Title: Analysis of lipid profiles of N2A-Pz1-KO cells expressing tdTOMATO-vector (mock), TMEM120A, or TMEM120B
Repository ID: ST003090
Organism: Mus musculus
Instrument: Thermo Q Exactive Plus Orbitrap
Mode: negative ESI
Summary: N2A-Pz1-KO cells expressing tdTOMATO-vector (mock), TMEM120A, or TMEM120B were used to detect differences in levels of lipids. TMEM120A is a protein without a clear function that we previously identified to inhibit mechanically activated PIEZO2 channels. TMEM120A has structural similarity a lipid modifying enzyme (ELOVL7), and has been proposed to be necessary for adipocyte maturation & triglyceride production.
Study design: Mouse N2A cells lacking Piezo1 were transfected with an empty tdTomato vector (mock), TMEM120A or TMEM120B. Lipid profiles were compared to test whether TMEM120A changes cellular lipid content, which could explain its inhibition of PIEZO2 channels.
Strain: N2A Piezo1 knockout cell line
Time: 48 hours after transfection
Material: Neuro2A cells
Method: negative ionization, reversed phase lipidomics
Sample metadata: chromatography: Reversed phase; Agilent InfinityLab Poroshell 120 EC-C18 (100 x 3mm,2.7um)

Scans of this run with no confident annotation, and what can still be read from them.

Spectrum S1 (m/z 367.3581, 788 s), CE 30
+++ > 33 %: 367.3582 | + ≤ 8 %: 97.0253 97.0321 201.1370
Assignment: Best ion formula, uncertain: C24H47O2-.

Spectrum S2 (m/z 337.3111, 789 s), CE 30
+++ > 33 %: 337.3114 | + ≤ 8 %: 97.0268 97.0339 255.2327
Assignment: Ion C22H41O2-, likely [M-H]- of C22H42O2; structure open. Estimated probability 0.80.
Fragment ions: 255.2327 = C16H31O2- (loss of C6H10); 337.3114 = C22H41O2- (precursor)

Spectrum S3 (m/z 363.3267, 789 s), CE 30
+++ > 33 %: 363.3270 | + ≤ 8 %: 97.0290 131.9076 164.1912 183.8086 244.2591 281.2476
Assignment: Best ion formula, uncertain: C24H43O2-.

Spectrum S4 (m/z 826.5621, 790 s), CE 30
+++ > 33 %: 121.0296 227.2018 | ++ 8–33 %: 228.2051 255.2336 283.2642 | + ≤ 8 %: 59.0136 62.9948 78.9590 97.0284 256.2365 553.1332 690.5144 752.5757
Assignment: Best ion formula, uncertain: C45H81NO10P-. Likely class: Glycerophospholipids. Estimated probability 0.74.
Fragment ions: 78.9590 = O3P-; 97.0284 = C5H5O2-; 121.0296 = C7H5O2-; 227.2018 = C14H27O2-; 255.2336 = C16H31O2-; 283.2642 = C18H35O2-

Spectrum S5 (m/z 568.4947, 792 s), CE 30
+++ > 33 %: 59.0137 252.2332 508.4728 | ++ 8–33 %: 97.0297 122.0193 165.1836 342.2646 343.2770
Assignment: Ion C34H66NO5-, likely [M+CH3COO]- of C32H63NO3; structure open. Likely class: Sphingolipids. Estimated probability 0.82.
Fragment ions: 59.0137 = C2H3O2-; 97.0297 = C5H5O2-; 252.2332 = C16H30NO-; 342.2646 = C19H36NO4-; 508.4728 = C32H62NO3- (loss of C2H4O2)

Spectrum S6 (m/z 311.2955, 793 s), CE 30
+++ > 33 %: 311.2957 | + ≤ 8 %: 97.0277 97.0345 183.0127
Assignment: Best ion formula, uncertain: C20H39O2-.

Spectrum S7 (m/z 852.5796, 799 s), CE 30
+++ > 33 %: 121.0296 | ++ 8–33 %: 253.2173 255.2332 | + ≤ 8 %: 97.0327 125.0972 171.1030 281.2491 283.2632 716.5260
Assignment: Likely the lipid PC 38:5 (C46H82NO8P, [M+HCOO]-). Estimated probability 0.73. The spectrum may be mixed.
Fragment ions: 121.0296 = C7H5O2-; 171.1030 = C9H15O3-; 253.2173 = C16H29O2-; 255.2332 = C16H31O2-

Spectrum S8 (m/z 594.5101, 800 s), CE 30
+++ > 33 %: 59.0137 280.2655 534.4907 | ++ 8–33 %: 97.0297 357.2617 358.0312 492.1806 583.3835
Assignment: A weak lead: Cer 34:2;O2, C34H65NO3, [M+CH3COO]-. Estimated probability 0.51.
Fragment ions: 59.0137 = C2H3O2-; 97.0297 = C5H5O2-; 280.2655 = C18H34NO-; 534.4907 = C34H64NO3- (loss of C2H4O2)

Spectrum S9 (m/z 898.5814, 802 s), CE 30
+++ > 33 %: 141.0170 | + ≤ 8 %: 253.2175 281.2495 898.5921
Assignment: Best ion formula, uncertain: C48H85NO12P-. Another ion of the same compound would help confirm this. Much of the strong signal is not assigned to this ion.

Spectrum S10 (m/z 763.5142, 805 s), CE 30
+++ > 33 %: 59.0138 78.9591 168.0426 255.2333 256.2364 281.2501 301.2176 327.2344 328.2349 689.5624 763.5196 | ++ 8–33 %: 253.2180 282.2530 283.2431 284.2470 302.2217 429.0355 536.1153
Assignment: Composition C43H73NO8P-; not identified further. Likely class: Glycerophospholipids. What was isolated is the M+1 isotope of that ion. Estimated probability 0.95.

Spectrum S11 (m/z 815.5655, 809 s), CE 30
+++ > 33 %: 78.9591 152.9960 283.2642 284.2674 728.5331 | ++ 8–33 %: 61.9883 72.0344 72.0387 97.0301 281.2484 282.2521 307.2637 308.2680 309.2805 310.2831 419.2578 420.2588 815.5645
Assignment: Composition C44H81NO10P-; not identified further. Likely class: Glycerophospholipids. What was isolated is the M+1 isotope of that ion. Estimated probability 0.97.

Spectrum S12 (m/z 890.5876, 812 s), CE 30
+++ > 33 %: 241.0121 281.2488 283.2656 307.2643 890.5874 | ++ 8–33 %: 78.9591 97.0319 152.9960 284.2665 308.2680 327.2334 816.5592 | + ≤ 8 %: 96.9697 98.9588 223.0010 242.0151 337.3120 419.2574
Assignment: Lipid PI 38:2 (C47H87O13P, [M-H]-); chains and positions are not fixed. What was isolated is the M+1 isotope of that ion. Estimated probability 0.92.

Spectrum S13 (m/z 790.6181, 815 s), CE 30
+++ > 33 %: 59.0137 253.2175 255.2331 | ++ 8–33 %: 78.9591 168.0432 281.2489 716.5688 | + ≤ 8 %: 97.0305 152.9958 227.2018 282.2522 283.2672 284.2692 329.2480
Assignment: Lipid SM 36:1;O2 (C41H83N2O6P, [M+CH3COO]-); chains and positions are not fixed. What was isolated is the M+1 isotope of that ion. Estimated probability 0.90. The spectrum may be mixed.

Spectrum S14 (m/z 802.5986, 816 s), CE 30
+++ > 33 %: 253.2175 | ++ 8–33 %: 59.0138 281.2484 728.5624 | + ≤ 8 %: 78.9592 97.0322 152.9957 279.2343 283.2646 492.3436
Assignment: Likely the lipid PC O-34:2 (C42H82NO7P, [M+CH3COO]-). Estimated probability 0.84.
Fragment ions: 59.0138 = C2H3O2-; 78.9592 = O3P-; 152.9957 = C3H6O5P-; 253.2175 = C16H29O2-; 279.2343 = C18H31O2-; 281.2484 = C18H33O2-; 283.2646 = C18H35O2-; 492.3436 = C25H51NO6P-; 728.5624 = C41H79NO7P- (loss of C3H6O2)

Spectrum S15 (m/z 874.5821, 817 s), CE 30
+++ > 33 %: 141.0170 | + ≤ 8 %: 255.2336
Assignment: Composition C46H85NO12P-; not identified further. Another ion of the same compound would help confirm this. Much of the strong signal is not assigned to this ion.

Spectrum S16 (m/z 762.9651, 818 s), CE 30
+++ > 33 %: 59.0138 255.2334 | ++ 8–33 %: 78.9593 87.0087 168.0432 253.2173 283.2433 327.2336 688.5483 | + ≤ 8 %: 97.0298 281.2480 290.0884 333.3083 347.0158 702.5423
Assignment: Reads as multiply charged ion. Another ion of the same compound would help confirm this. Estimated probability 0.90. The spectrum may be mixed.

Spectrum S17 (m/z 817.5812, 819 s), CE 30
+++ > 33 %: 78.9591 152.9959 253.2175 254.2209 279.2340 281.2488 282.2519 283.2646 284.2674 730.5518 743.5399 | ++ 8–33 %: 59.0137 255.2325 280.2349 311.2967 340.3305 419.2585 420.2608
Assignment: Likely the lipid PS 38:1 (C44H84NO10P, [M-H]-). What was isolated is the M+1 isotope of that ion. Estimated probability 0.86.

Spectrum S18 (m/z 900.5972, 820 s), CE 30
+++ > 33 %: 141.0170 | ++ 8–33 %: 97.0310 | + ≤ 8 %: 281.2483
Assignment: Composition C48H87NO12P-; not identified further. Another ion of the same compound would help confirm this. Much of the strong signal is not assigned to this ion.

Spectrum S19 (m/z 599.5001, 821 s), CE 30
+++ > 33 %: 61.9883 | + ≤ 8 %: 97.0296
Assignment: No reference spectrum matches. Ranked ion formulas (unconfirmed): C34H67N2O6- (80% of fragment height).

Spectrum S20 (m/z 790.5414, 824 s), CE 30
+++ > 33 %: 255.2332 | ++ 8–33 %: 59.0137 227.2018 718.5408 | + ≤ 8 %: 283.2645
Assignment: Ion C45H77NO8P-, likely [M-H]- of C45H78NO8P; structure open. Likely class: Glycerophospholipids. Estimated probability 0.84.
Structure candidates for C45H78NO8P [M-H]-, most likely first: PE-NMe2(22:6(4Z,7Z,10Z,13Z,16Z,19Z)/16:0), CCC=CCC=CCC=CCC=CCC=CCC=CCCC(=O)OCC(COP(=O)(O)OCCN(C)C)OC(=O)CCCCCCCCCCCCCCC (18%); PE-NMe2(16:0/22:6(4Z,7Z,10Z,13Z,16Z,19Z)), CCC=CCC=CCC=CCC=CCC=CCC=CCCC(=O)OC(COC(=O)CCCCCCCCCCCCCCC)COP(=O)(O)OCCN(C)C (13%); PE-NMe2(20:5(5Z,8Z,11Z,14Z,17Z)/18:1(9Z)), CCC=CCC=CCC=CCC=CCC=CCCCC(=O)OCC(COP(=O)(O)OCCN(C)C)OC(=O)CCCCCCCC=CCCCCCCCC (6%); PE-NMe2(18:1(11Z)/20:5(5Z,8Z,11Z,14Z,17Z)), CCC=CCC=CCC=CCC=CCC=CCCCC(=O)OC(COC(=O)CCCCCCCCCC=CCCCCCC)COP(=O)(O)OCCN(C)C (4%); something else (59%)
Fragment ions: 59.0137 = C2H3O2-; 227.2018 = C14H27O2-; 255.2332 = C16H31O2-; 283.2645 = C18H35O2-

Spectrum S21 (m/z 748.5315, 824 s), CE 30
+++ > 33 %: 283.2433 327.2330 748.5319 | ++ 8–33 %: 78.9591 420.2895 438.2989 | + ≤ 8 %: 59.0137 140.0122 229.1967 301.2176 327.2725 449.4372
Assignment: A weak lead: PE O-38:6, C43H76NO7P, [M-H]-. Estimated probability 0.55.
Fragment ions: 59.0137 = C2H3O2-; 78.9591 = O3P-; 140.0122 = C2H7NO4P-; 229.1967 = C17H25-; 283.2433 = C21H31-; 301.2176 = C20H29O2-; 420.2895 = C21H43NO5P-; 449.4372 = C30H57O2-; 748.5319 = C43H75NO7P- (precursor)

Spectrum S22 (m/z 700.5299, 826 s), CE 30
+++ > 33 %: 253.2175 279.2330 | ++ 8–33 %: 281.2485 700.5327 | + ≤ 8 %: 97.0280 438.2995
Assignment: Ion C39H75NO7P-, likely [M-H]- of C39H76NO7P; structure open. Likely class: Glycerophospholipids. Estimated probability 0.94.
Fragment ions: 253.2175 = C16H29O2-; 279.2330 = C18H31O2-; 281.2485 = C18H33O2-; 438.2995 = C21H45NO6P-; 700.5327 = C39H75NO7P- (precursor)

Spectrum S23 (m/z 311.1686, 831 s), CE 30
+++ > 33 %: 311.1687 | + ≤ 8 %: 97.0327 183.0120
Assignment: Tentatively 4-undecan-3-ylbenzenesulfonic acid, CCCCCCCCC(CC)c1ccc(S(=O)(=O)O)cc1 or a related isomer (C17H28O3S, [M-H]-). Likely class: Benzene and substituted derivatives. Estimated probability 0.51.
Structure candidates for C17H28O3S [M-H]-, most likely first: 4-undecan-3-ylbenzenesulfonic acid, CCCCCCCCC(CC)c1ccc(S(=O)(=O)O)cc1 (7%); 4-undecan-2-ylbenzenesulfonic acid, CCCCCCCCCC(C)c1ccc(S(=O)(=O)O)cc1 (6%); C11-LAS, CCCCCCC(CCCC)c1ccc(S(=O)(=O)O)cc1 (3%); something else (84%)
Fragment ions: 183.0120 = C8H7O3S-; 311.1687 = C17H27O3S- (precursor)

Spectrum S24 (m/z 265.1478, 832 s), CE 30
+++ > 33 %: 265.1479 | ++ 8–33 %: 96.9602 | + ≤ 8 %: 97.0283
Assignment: [M-H]- of C12H26O4S; probably Dodecyl sulfate, CCCCCCCCCCCCOS(=O)(=O)O or a near isomer. Likely class: Organic sulfuric acids and derivatives. Estimated probability 0.74.
Structure candidates for C12H26O4S [M-H]-, most likely first: Dodecyl sulfate, CCCCCCCCCCCCOS(=O)(=O)O (74%); something else (26%)
Fragment ions: 96.9602 = HO4S-; 265.1479 = C12H25O4S- (precursor)

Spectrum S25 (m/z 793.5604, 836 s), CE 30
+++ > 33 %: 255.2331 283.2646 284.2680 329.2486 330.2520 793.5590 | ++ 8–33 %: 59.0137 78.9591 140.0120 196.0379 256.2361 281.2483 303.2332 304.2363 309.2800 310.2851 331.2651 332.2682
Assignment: Likely the lipid PE 40:5 (C45H80NO8P, [M-H]-). What was isolated is the M+1 isotope of that ion. Estimated probability 0.81.
